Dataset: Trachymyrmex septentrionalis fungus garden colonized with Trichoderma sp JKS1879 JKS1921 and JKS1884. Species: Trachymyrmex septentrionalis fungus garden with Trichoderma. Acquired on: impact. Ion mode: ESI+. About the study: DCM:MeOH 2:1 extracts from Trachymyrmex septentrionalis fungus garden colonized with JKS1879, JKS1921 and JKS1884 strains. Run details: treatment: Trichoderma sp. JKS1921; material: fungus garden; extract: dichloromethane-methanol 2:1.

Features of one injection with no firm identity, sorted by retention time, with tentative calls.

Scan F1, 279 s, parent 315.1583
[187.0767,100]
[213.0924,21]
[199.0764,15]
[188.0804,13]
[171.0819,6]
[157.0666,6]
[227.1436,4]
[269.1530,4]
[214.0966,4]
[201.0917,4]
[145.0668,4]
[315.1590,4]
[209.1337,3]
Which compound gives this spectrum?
Tentatively CC(=O)c1ccc2c(c1)C(=O)CC1C(C)(C(=O)O)CCCC21C (C19H22O4, [M+H]+). Class: Prenol lipids.
Assigned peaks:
157.0666 C11H9O+
171.0819 C12H11O+
187.0767 C12H11O2+
199.0764 C13H11O2+
213.0924 C14H13O2+
227.1436 C16H19O+
269.1530 C18H21O2+
315.1590 C19H23O4+ (precursor)
Chance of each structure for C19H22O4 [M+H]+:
CC(=O)c1ccc2c(c1)C(=O)CC1C(C)(C(=O)O)CCCC21C (0.60)
something else (0.40)

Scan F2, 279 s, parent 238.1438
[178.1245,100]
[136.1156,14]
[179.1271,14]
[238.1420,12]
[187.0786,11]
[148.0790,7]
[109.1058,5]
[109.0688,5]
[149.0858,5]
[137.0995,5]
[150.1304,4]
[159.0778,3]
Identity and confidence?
Likely formula C13H19NO3 ([M+H]+, ion C13H20NO3+). A better scan would help confirm this.
Assigned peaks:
178.1245 C11H16NO+

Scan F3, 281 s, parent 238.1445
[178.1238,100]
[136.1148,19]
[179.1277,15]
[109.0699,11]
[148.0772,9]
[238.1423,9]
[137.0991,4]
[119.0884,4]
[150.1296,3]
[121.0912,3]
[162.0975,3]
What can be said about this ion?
Likely formula C13H19NO3 ([M+H]+, ion C13H20NO3+). A better scan would help confirm this.
Assigned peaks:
148.0772 C9H10NO+
178.1238 C11H16NO+
238.1423 C13H20NO3+ (precursor)

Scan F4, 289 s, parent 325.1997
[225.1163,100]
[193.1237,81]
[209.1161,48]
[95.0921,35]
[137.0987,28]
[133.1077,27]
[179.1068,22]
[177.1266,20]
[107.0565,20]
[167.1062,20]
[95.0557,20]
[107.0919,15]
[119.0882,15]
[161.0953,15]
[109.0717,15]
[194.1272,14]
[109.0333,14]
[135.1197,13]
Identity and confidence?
Ion formula probably C18H29O5+. A better scan would help confirm this. Much of the strong signal is not assigned to this ion.

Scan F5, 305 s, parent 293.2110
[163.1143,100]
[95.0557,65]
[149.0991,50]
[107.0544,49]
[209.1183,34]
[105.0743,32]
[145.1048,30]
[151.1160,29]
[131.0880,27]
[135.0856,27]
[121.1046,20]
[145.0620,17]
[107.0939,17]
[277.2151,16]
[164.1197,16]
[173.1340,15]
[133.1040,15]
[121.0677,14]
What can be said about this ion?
The ion is C18H29O3+. A better scan would help confirm this. Much of the strong signal is not assigned to this ion.

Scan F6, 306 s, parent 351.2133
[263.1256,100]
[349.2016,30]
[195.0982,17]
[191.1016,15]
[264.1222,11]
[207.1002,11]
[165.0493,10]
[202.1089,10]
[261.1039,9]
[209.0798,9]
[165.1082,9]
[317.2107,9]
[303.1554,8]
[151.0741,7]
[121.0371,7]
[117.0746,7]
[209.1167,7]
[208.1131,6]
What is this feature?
A weak lead: FA 18:2;O3, C18H32O5, [M+Na]+. A better scan would help confirm this.
Assigned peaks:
151.0741 C7H12NaO2+
207.1002 C10H16NaO3+
209.0798 C9H14NaO4+
263.1256 C13H20NaO4+

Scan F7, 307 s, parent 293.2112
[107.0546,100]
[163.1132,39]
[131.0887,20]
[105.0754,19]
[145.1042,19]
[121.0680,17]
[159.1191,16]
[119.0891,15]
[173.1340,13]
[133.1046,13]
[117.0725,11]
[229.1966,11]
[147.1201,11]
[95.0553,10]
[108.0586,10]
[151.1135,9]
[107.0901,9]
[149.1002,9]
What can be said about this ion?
The ion is C18H29O3+. A better scan would help confirm this. Much of the strong signal is not assigned to this ion.

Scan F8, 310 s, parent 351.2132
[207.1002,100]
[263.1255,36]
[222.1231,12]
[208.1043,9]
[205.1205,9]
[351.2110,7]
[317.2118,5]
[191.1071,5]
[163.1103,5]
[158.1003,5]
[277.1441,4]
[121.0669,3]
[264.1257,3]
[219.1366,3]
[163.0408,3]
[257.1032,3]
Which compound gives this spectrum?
A weak lead: FA 18:2;O3, C18H32O5, [M+Na]+. A better scan would help confirm this.
Assigned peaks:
163.1103 C9H16NaO+
191.1071 C12H15O2+
205.1205 C11H18NaO2+
207.1002 C10H16NaO3+
263.1255 C13H20NaO4+

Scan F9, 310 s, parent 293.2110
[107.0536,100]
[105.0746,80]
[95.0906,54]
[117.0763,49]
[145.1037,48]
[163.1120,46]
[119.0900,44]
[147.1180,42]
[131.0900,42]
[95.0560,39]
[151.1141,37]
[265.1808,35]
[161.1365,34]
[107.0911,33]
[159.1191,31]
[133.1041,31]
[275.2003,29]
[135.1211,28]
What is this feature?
The ion is C18H29O3+. Much of the strong signal is not assigned to this ion.

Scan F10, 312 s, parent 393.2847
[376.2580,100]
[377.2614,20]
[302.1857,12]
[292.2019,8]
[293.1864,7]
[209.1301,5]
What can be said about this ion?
Ion formula probably C21H37N4O3+. This ion alone may not settle the call.

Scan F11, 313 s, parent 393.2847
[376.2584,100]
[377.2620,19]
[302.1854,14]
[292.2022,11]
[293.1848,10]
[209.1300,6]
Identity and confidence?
Ion formula probably C21H37N4O3+. A better scan would help confirm this.

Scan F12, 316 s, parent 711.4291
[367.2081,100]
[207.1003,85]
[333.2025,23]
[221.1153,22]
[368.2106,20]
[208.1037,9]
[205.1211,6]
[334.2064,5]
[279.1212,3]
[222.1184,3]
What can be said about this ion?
Ion formula probably C36H64NaO12+.
Assigned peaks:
205.1211 C11H18NaO2+
207.1003 C10H16NaO3+
221.1153 C11H18NaO3+

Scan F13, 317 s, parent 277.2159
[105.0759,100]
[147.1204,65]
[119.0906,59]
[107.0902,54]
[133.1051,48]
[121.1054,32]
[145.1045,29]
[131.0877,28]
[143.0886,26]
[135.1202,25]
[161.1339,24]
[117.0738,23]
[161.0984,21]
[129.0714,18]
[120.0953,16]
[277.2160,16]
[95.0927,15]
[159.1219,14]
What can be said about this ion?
The ion is C18H29O2+. A better scan would help confirm this. Much of the strong signal is not assigned to this ion.

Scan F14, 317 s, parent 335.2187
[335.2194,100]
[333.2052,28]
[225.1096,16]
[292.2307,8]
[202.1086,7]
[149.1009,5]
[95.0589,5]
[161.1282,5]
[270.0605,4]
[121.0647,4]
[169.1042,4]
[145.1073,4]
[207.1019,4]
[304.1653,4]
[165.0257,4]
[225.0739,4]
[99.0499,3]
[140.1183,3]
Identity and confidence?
Ion formula probably C18H32NaO4+.

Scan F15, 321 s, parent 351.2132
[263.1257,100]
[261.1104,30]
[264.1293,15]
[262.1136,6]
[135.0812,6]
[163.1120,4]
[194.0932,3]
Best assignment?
A weak lead: FA 18:2;O3, C18H32O5, [M+Na]+. A better scan would help confirm this.
Assigned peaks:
135.0812 C9H11O+
163.1120 C11H15O+
263.1257 C13H20NaO4+

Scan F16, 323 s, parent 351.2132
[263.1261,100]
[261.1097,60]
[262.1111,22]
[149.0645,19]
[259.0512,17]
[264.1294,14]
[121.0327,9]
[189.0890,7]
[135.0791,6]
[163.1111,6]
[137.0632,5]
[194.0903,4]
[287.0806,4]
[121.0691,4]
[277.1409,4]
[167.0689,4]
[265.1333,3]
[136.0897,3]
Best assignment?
Ion formula probably C18H32NaO5+. A better scan would help confirm this. Much of the strong signal is not assigned to this ion.

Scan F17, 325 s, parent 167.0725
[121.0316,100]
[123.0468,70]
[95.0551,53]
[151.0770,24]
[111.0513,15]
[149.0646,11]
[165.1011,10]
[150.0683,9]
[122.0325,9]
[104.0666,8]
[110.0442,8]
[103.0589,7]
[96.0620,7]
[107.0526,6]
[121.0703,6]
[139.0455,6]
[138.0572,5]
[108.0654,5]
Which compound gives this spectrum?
Mass differences fit C2H6O to 121.0316.

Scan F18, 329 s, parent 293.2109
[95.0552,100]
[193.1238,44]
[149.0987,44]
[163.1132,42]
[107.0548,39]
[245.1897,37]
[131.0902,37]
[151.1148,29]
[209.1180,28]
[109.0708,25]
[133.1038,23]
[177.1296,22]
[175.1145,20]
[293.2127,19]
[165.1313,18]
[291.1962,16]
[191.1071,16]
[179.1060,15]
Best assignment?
Ion formula probably C18H29O3+. A better scan would help confirm this. Much of the strong signal is not assigned to this ion.

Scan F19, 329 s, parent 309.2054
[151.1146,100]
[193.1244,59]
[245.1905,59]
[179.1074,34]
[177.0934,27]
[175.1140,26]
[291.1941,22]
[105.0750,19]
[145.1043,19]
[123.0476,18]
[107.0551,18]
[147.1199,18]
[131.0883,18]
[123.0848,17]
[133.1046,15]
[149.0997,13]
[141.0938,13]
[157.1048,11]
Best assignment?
The ion is C18H29O4+. A better scan would help confirm this. Much of the strong signal is not assigned to this ion.

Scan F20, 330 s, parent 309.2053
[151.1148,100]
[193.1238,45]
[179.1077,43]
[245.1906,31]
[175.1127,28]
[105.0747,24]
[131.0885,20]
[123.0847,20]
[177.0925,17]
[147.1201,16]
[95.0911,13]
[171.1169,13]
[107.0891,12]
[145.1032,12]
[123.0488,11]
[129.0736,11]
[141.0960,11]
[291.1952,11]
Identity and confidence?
The ion is C18H29O4+. Much of the strong signal is not assigned to this ion.

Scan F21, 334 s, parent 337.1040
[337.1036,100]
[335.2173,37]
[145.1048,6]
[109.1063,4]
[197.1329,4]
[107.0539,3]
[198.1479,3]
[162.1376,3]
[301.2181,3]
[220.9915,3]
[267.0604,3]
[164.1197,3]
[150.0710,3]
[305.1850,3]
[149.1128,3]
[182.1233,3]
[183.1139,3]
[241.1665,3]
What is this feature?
The ion is C18H18NaO5+. This ion alone may not settle the call.

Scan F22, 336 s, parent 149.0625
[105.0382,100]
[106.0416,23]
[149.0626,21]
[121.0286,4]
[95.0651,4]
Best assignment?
Ion formula probably C6H13O2S+. A better scan would help confirm this.
Assigned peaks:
105.0382 C4H9OS+
149.0626 C6H13O2S+ (precursor)

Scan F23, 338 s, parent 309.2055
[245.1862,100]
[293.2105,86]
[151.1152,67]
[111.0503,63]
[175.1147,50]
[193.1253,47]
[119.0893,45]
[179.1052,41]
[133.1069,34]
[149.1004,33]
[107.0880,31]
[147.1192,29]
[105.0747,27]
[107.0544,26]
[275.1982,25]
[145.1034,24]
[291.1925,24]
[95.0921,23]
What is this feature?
The ion is C18H29O4+. A better scan would help confirm this. Much of the strong signal is not assigned to this ion.

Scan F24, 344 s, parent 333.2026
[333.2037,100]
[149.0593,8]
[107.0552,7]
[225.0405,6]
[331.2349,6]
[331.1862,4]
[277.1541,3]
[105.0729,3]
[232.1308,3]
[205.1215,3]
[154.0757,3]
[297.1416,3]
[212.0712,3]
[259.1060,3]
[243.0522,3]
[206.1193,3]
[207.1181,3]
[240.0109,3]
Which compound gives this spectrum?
Ion formula probably C18H30NaO4+. This ion alone may not settle the call.

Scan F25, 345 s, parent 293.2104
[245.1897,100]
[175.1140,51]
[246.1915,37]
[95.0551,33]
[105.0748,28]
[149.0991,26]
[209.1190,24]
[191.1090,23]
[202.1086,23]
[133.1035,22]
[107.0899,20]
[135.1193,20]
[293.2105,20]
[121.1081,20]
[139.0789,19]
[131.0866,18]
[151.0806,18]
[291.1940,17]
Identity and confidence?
Ion formula probably C18H29O3+. Much of the strong signal is not assigned to this ion.
